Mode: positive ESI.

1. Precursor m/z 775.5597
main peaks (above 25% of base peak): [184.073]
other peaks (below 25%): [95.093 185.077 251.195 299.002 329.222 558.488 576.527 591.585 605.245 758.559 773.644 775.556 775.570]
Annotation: Best ion formula, uncertain: C41H80N2O9P+. Eluted at 9.1 min.
Peaks: 775.556: precursor; 591.585: C38H75N2O2+ loss of C3H5O7P; 558.488: C36H64NO3+; 184.073: C5H15NO4P+

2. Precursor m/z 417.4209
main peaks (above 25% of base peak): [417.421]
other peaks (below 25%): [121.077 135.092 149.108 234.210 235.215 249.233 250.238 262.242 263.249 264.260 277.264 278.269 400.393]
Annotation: Best ion formula, uncertain: C28H53N2+. (p = 0.58). Eluted at 11.1 min.
Peaks: 417.421: precursor; 400.393: C28H50N+ loss of NH3; 277.264: C18H33N2+ loss of C10H20; 263.249: C17H31N2+ loss of C11H22; 249.233: C16H29N2+ loss of C12H24; 149.108: C9H13N2+; 135.092: C8H11N2+; 121.077: C7H9N2+

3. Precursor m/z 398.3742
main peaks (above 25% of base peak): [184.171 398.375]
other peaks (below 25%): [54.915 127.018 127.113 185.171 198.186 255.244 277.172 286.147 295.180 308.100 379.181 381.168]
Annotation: Fragments with one fitting formula: 127.113 C8H15O+. Formula candidates: C23H48N3O2+ (score 0.14, explains 36%). Eluted at 6.2 min.

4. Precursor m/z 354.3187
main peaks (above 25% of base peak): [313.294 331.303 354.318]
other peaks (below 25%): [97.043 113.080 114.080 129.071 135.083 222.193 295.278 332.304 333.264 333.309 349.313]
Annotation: Fragments with one fitting formula: 129.071 C10H9+. Eluted at 10.0 min.

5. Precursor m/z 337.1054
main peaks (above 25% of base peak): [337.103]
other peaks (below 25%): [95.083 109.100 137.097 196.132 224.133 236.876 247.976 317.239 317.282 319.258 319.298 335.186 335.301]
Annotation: Best ion formula, uncertain: C18H18NaO5+. The call may need more than this one scan. Eluted at 8.8 min.

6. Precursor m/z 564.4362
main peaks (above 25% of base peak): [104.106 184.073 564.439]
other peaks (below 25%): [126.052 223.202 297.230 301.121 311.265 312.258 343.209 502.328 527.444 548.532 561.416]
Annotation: A weak lead: LPC O-22:1, C30H62NO6P, [M+H]+. This scan alone may not settle the call. (p = 0.88). Eluted at 9.5 min.
Peaks: 564.439: precursor; 184.073: C5H15NO4P+; 104.106: C5H14NO+

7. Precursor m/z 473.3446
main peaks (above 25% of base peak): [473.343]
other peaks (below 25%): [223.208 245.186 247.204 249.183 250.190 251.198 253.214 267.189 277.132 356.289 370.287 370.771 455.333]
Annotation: Neutral losses: H2O to 455.333. Eluted at 8.4 min.

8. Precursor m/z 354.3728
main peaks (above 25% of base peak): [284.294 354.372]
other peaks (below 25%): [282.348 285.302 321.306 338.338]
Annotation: Likely formula C23H47NO ([M+H]+, ion C23H48NO+). (p = 0.82). Eluted at 10.9 min.
Peaks: 354.372: precursor; 284.294: C18H38NO+ loss of C5H10
Candidates for C23H47NO [M+H]+, with the chance of each: amylamine-C18:0, CCCCCCCCCCCCCCCCCC(=O)NCCCCC: 0.15; N-pentan-3-yloctadecanamide, CCCCCCCCCCCCCCCCCC(=O)NC(CC)CC: 0.07; N-(3-methylbutyl)octadecanamide, CCCCCCCCCCCCCCCCCC(=O)NCCC(C)C: 0.06; other: 0.72

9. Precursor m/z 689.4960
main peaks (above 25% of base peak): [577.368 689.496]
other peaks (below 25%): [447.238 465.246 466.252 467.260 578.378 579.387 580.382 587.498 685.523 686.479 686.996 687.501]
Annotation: Formula candidates: C39H70NaO8+ (score 0.16, explains 69%). Eluted at 12.4 min.

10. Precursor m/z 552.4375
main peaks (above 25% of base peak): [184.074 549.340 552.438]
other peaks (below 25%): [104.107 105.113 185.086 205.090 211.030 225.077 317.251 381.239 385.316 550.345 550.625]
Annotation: Fragments with one fitting formula: 105.113 C3H13N4+, 104.107 C5H14NO+. Often a marker: 104.107 (choline); isomers are possible. Eluted at 10.0 min.

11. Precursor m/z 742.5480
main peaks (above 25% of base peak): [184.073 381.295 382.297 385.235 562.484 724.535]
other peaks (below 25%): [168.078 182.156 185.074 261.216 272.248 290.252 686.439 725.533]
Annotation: Neutral losses: H2O to 724.535, C6H12O6 to 562.484. Eluted at 9.9 min.

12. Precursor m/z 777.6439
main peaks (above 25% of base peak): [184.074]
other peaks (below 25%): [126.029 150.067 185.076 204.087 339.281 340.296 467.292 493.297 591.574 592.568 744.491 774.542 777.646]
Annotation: A weak lead: PC O-35:1, C43H86NO7P, [M+NH4]+. This scan alone may not settle the call. (p = 0.67). Eluted at 9.7 min.
Peaks: 777.646: precursor; 592.568: C38H74NO3+ loss of C5H16NO4P; 591.574: C39H75O3+ loss of C4H15N2O4P; 467.292: C21H44N2O7P+; 184.074: C5H15NO4P+

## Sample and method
Sample origin: Tunicata
MS platform: Bruker Maxis qTOF
Preparation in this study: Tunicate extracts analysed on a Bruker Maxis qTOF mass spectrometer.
This injection: setting: South Africa marine collection; material: tunicate extract; method: Bruker Maxis qTOF
Data set: South African Tunicate Collection
Tags: Tunicates
